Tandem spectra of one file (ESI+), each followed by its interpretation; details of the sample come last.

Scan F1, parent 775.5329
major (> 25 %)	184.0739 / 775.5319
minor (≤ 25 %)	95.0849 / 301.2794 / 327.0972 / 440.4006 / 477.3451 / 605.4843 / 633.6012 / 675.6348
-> Fragments with one fitting formula: 95.0849 C7H11+. No formula scored well. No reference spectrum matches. Eluted at 12.9 min.

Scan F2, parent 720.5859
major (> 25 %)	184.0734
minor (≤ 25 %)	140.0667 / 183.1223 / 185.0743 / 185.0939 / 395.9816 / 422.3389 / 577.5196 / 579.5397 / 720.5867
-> A weak lead: PC O-32:0, C40H82NO7P, [M+H]+. A better scan would help confirm this. Eluted at 13.2 min.
Peaks:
- 185.0939 = C6H18O4P+
- 422.3389 = C22H49NO4P+
- 577.5196 = C37H69O4+
- 720.5867 = C40H83NO7P+ (precursor)

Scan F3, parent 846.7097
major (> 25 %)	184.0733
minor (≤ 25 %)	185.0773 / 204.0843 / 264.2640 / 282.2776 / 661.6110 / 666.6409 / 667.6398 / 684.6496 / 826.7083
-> A weak lead: PC O-40:2, C48H94NO7P, [M+NH4]+. The selected precursor is its M+1 isotope peak. Eluted at 13.4 min.

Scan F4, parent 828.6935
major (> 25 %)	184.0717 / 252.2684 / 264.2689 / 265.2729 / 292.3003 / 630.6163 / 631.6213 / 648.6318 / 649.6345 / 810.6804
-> Mass differences fit C6H12O6 to 648.6318. No formula scored well. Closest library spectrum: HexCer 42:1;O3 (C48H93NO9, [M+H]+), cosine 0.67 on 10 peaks; too weak to name it. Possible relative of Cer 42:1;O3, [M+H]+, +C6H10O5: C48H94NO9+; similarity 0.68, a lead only. Eluted at 12.8 min.

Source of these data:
MS platform: maXis
Run type: blank
Dataset: CF Sputum vs. Food
